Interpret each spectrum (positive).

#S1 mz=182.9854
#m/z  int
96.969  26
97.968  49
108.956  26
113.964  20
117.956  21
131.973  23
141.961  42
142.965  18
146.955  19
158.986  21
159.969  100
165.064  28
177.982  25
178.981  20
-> Likely inorganic or metal-containing ion. Elutes at 0.8 min.

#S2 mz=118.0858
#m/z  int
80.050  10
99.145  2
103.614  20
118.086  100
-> Composition C5H12NO2+; not identified further. A better scan would help confirm this. Elutes at 0.8 min.

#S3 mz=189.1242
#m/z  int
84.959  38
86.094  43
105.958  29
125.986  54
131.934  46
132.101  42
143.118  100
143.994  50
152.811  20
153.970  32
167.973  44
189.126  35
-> [M+H]+ of C8H16N2O3; a weak lead is Gly-Leu, CC(C)CC(NC(=O)CN)C(=O)O or something close to it. Some main peaks are unassigned, so the spectrum may be mixed. Elutes at 0.9 min.

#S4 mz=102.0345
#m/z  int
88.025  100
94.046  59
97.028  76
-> Ion formula probably C7H4N+. May be an in-source fragment. Some main peaks are unassigned, so the spectrum may be mixed. Elutes at 0.9 min.

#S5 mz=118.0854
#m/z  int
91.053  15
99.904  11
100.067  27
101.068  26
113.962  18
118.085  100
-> Ion formula probably C5H12NO2+. A better scan would help confirm this. Elutes at 0.9 min.

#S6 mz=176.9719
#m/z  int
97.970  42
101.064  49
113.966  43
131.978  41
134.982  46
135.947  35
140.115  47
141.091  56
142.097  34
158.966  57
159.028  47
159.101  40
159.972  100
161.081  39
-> Ion formula probably CH7O6P2+. A better scan would help confirm this. Some main peaks are unassigned, so the spectrum may be mixed. Elutes at 1.0 min.

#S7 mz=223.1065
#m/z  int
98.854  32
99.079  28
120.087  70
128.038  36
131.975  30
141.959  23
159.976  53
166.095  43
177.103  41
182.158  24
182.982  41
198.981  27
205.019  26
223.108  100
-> Ion formula probably C11H15N2O3+. A better scan would help confirm this. Some main peaks are unassigned, so the spectrum may be mixed. Elutes at 1.0 min.

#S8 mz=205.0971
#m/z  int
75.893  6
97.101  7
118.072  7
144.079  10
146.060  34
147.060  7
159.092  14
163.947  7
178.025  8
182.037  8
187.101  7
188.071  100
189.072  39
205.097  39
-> [M+H]+ of C11H12N2O2, probably Tryptophan, NC(Cc1c[nH]c2ccccc12)C(=O)O. Class: Indoles and derivatives. A better scan would help confirm this. Elutes at 1.1 min.
Peaks:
  m/z 205.097 C11H13N2O2+ (precursor)
  m/z 188.071 C11H10NO2+
  m/z 159.092 C10H11N2+ tryptophan immonium
  m/z 146.060 C9H8NO+
Chance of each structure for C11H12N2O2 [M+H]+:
  Tryptophan, NC(Cc1c[nH]c2ccccc12)C(=O)O (0.72)
  none of these (0.28)

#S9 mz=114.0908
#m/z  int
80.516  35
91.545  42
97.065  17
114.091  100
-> Composition C6H12NO+; not identified further. A better scan would help confirm this. Elutes at 1.2 min.

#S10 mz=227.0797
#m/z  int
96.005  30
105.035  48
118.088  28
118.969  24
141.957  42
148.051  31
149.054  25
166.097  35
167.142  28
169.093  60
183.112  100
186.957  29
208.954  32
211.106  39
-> Composition C11H12N2NaO2+; not identified further. Another ion of the same compound would help confirm this. Some main peaks are unassigned, so the spectrum may be mixed. Elutes at 1.3 min.

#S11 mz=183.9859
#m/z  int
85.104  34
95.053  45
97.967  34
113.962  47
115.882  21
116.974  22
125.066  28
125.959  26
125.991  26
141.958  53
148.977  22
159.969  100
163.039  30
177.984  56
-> Likely inorganic or metal-containing ion. A better scan would help confirm this. Elutes at 1.3 min.

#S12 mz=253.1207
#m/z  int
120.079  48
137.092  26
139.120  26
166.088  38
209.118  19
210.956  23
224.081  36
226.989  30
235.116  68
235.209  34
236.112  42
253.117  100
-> Ion formula probably C12H17N2O4+. A better scan would help confirm this. Elutes at 1.3 min.

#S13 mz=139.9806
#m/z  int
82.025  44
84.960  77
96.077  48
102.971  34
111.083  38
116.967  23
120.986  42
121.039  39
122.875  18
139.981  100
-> Likely inorganic or metal-containing ion. A better scan would help confirm this. Elutes at 1.3 min.

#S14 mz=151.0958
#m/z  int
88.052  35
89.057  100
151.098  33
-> Composition C6H15O4+; not identified further. A better scan would help confirm this. Elutes at 1.3 min.

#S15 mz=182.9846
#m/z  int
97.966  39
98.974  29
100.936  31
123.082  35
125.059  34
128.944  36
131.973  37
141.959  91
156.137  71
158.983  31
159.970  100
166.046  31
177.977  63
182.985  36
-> Likely inorganic or metal-containing ion. A better scan would help confirm this. Elutes at 1.4 min.

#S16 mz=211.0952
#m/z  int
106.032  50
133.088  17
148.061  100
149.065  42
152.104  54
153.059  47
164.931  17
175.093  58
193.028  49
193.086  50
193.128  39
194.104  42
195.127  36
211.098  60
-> Composition C11H15O4+; not identified further. A better scan would help confirm this. Some main peaks are unassigned, so the spectrum may be mixed. Elutes at 1.4 min.

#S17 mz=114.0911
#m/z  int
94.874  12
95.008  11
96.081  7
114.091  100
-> Ion formula probably C6H12NO+. Elutes at 1.4 min.

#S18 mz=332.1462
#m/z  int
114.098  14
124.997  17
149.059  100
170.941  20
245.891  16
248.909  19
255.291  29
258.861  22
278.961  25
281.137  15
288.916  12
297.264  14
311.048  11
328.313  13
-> Ion formula probably C18H22NO5+. A better scan would help confirm this. Some main peaks are unassigned, so the spectrum may be mixed. Elutes at 1.4 min.

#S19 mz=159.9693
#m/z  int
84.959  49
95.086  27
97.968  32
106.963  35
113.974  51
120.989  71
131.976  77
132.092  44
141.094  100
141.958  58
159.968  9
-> Ion formula probably C4H2NO4S+. A better scan would help confirm this. Some main peaks are unassigned, so the spectrum may be mixed. Elutes at 1.5 min.

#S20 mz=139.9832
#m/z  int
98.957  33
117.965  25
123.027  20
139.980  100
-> Likely inorganic or metal-containing ion. A better scan would help confirm this. Elutes at 1.5 min.

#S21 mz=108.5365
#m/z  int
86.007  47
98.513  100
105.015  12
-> Likely inorganic or metal-containing ion. A better scan would help confirm this. Elutes at 1.5 min.

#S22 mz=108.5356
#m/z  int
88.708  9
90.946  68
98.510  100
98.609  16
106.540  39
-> Likely inorganic or metal-containing ion. A better scan would help confirm this. Elutes at 1.6 min.

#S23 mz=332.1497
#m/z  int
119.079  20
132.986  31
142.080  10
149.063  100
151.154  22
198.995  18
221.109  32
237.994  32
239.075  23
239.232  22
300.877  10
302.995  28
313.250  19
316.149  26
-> Ion formula probably C18H22NO5+. A better scan would help confirm this. Some main peaks are unassigned, so the spectrum may be mixed. Elutes at 1.6 min.

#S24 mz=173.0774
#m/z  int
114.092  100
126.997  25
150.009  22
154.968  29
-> Ion formula probably C6H14NaO4+. Another ion of the same compound would help confirm this. Some main peaks are unassigned, so the spectrum may be mixed. Elutes at 1.7 min.

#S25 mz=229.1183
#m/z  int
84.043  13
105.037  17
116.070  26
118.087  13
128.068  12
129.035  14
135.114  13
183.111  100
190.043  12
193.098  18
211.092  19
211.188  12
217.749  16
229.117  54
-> Composition C10H17N2O4+; not identified further. A better scan would help confirm this. Elutes at 1.7 min.

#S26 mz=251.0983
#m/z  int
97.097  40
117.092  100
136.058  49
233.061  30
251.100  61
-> Ion formula probably C10H16N2NaO4+. Another ion of the same compound would help confirm this. Elutes at 1.7 min.

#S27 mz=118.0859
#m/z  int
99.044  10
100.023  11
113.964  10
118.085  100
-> Ion formula probably C5H12NO2+. A better scan would help confirm this. Elutes at 1.8 min.

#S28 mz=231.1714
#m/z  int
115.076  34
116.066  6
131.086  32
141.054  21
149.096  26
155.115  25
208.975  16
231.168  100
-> By mass alone: 115.076 C6H11O2+. Tentative formulas, best first: C11H23N2O3+ (score 0.11, explains 51%). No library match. Elutes at 1.8 min.

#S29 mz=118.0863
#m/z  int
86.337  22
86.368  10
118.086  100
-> Composition C5H12NO2+; not identified further. A better scan would help confirm this. Elutes at 2.0 min.

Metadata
Sample origin: Homo sapiens
MS platform: maXis
Sample: method: C18 positive ESI, maXis Q-TOF; material: skin swab, Foot; treatment: common beauty products applied; clinical group: healthy; time: week 5.5
Data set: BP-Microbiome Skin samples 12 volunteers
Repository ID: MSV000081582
